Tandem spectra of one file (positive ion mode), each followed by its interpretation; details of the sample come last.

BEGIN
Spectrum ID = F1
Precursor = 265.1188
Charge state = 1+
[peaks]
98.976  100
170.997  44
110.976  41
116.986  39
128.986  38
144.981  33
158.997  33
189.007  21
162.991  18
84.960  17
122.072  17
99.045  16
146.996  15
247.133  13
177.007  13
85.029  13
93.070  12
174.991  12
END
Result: Likely calcium adduct ion: CaC7H21N4O4+. RT 25 s.

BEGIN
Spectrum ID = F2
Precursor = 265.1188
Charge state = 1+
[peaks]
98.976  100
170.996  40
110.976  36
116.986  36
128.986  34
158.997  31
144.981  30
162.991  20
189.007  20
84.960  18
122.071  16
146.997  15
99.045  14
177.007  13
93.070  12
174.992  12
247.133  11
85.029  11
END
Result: Likely calcium adduct ion: CaC7H21N4O4+. RT 24 s.

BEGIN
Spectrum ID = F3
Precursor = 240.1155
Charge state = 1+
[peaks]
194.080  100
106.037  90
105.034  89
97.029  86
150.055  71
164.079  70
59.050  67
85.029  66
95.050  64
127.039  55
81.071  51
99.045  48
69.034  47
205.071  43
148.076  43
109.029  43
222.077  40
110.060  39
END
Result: Likely metal adduct ion. A better scan would help confirm this. RT 24 s.

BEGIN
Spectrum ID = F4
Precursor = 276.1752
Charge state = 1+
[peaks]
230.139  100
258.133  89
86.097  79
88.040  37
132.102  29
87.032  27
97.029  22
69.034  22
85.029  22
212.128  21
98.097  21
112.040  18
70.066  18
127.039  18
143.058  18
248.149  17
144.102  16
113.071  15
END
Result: Likely inorganic or metal-containing ion. A better scan would help confirm this. RT 25 s.

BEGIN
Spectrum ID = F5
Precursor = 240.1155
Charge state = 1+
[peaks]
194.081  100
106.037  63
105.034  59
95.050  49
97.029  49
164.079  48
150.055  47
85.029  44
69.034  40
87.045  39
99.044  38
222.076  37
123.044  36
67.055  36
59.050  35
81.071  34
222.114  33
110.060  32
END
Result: Likely metal adduct ion. A better scan would help confirm this. RT 25 s.

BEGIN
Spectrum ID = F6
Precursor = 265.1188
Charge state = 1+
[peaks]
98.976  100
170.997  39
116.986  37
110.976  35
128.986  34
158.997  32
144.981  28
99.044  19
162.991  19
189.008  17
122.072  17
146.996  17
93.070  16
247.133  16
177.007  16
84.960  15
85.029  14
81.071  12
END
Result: The ion is C13H17N2O4+. A better scan would help confirm this. Some main peaks are unassigned, so the spectrum may be mixed. RT 25 s.

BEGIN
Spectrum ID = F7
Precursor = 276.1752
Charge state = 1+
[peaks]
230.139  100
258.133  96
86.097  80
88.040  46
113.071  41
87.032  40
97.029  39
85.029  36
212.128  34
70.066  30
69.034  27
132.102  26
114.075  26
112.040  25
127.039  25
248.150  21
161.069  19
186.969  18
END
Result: Likely inorganic or metal-containing ion. A better scan would help confirm this. RT 23 s.

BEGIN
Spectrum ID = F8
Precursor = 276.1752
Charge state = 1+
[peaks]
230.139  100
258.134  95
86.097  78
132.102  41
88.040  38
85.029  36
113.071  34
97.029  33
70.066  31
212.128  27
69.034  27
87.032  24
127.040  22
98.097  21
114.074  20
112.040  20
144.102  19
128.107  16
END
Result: Likely inorganic or metal-containing ion. A better scan would help confirm this. RT 23 s.

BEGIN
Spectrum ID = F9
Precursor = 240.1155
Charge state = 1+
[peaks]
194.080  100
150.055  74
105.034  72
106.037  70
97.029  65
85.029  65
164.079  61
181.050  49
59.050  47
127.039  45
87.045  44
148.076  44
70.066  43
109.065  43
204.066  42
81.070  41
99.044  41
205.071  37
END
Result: Likely metal adduct ion. A better scan would help confirm this. RT 25 s.

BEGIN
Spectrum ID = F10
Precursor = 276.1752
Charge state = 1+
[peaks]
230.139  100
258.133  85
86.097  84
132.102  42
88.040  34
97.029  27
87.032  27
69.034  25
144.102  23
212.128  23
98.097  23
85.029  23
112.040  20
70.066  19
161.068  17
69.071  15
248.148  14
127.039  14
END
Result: Likely inorganic or metal-containing ion. A better scan would help confirm this. RT 24 s.

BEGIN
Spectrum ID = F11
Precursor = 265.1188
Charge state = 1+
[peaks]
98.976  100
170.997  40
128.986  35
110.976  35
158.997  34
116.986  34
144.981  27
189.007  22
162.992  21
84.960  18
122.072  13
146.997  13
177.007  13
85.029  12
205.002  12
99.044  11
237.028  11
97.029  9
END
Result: Likely calcium adduct ion: CaC7H21N4O4+. RT 23 s.

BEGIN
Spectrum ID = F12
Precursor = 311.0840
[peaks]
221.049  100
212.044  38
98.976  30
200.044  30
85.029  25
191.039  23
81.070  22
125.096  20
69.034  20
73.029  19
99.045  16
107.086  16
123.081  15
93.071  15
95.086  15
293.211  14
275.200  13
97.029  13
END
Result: Likely calcium adduct ion: CaC10H23O6S+. A better scan would help confirm this. RT 23 s.

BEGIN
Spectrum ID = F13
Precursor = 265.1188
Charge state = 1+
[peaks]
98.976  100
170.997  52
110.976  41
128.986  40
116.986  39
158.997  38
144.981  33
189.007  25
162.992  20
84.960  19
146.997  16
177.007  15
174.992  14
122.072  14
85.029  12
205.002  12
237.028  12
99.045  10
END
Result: Likely calcium adduct ion: CaC7H21N4O4+. RT 23 s.

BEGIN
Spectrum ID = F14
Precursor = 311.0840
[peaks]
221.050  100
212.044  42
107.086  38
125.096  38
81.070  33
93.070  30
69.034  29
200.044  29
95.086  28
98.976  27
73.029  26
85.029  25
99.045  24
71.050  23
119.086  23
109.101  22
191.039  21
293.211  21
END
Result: Likely calcium adduct ion: CaC10H23O6S+. A better scan would help confirm this. RT 24 s.

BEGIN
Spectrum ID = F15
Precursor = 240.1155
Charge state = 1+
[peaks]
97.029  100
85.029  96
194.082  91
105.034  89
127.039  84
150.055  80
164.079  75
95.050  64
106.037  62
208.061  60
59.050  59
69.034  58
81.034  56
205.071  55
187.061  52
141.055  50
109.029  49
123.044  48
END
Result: Likely metal adduct ion. A better scan would help confirm this. RT 23 s.

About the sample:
Source given for the study: chemicals
MS platform: Q Exactive Plus
Time: 20160 min
Setting: Metal surface
Material: hydroxybupropion
Dose: 0.00005 uM
Title: Swabbing Project Massive Documents data
Tags: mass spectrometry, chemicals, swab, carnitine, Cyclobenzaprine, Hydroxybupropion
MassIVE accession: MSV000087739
